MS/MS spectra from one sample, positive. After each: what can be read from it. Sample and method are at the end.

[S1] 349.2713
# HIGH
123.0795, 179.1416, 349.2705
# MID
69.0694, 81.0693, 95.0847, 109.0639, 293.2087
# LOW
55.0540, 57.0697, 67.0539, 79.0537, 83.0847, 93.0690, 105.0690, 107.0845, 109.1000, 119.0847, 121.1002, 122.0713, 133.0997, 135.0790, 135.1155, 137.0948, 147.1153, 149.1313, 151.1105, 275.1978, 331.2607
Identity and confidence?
Tentatively 12,15-Epoxy-13,14-dimethyleicosa-10,12,14-trienoic acid, CCCCCc1oc(C=CCCCCCCCCC(=O)O)c(C)c1C or a related isomer (C22H36O3, [M+H]+). Likely class: Fatty Acyls. It comes off at 466 s.
Ranked candidates for C22H36O3 [M+H]+: 12,15-Epoxy-13,14-dimethyleicosa-10,12,14-trienoic acid, CCCCCc1oc(C=CCCCCCCCCC(=O)O)c(C)c1C, p=0.55 | not listed, p=0.45
Peak formulas, by exact mass: 349.2705: C22H37O3+ (precursor) | 331.2607: C22H35O2+ loss of H2O | 293.2087: C18H29O3+ loss of C4H8 | 179.1416: C12H19O+ | 151.1105: C10H15O+ | 137.0948: C9H13O+ | 135.0790: C9H11O+ | 133.0997: C10H13+ | 123.0795: C8H11O+ | 121.1002: C9H13+ | 119.0847: C9H11+ | 109.1000: C8H13+ | 109.0639: C7H9O+ | 107.0845: C8H11+ | 105.0690: C8H9+ | 95.0847: C7H11+ | 93.0690: C7H9+ | 83.0847: C6H11+ | 81.0693: C6H9+ | 79.0537: C6H7+ | 69.0694: C5H9+ | 67.0539: C5H7+ | 57.0697: C4H9+ | 55.0540: C4H7+

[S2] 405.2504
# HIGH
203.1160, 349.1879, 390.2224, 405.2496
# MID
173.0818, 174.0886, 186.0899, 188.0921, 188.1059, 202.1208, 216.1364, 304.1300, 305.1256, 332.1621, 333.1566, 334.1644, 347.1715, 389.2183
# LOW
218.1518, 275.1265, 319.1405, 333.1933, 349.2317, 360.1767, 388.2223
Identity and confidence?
Best ion formula, uncertain: C26H33N2O2+. It comes off at 472 s.
Ranked candidates for C26H32N2O2 [M+H]+: CCOc1ccc2c(c1)C(C)=CC(C)(C)N2c1cc(O)cc2c1NC(C)(C)C=C2C, p=0.17 | not listed, p=0.83
Peak formulas, by exact mass: 405.2496: C26H33N2O2+ (precursor) | 389.2183: C25H29N2O2+ loss of CH4 | 388.2223: C26H30NO2+ loss of NH3 | 349.1879: C22H25N2O2+ loss of C4H8 | 347.1715: C22H23N2O2+ loss of C4H10 | 334.1644: C21H22N2O2+• | 333.1566: C21H21N2O2+ loss of C5H12 | 332.1621: C22H22NO2+ loss of C4H11N | 319.1405: C20H19N2O2+ loss of C6H14 | 305.1256: C19H17N2O2+ | 304.1300: C20H18NO2+ | 218.1518: C14H20NO+ | 216.1364: C14H18NO+ | 203.1160: C12H15N2O+ | 202.1208: C13H16NO+ | 188.1059: C12H14NO+ | 188.0921: C11H12N2O+• | 186.0899: C12H12NO+ | 173.0818: C11H11NO+•

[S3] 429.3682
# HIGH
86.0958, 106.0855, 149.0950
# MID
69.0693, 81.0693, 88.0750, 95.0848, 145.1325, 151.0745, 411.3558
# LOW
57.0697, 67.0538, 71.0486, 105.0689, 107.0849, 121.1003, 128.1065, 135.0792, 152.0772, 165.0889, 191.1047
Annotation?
Small ions: 149.0950 C10H13O+, 145.1325 C7H17N2O+, 106.0855 C4H12NO2+, 95.0848 C7H11+, 88.0750 C4H10NO+, 86.0958 C5H12N+, 81.0693 C6H9+, 69.0693 C5H9+. Commonly read as 86.0958 (leucine or isoleucine immonium), though other structures fit. No formula scored well. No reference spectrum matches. It comes off at 469 s.

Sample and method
Organism: Mus musculus
MS platform: Q Exactive
Study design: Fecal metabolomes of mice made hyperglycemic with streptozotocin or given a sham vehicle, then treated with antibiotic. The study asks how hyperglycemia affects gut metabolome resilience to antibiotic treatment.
Strain: C57BL/6J
Material: feces
Method: Q Exactive
Data set: Hyperglycemic Gut Antibiotic Resilience
Accession: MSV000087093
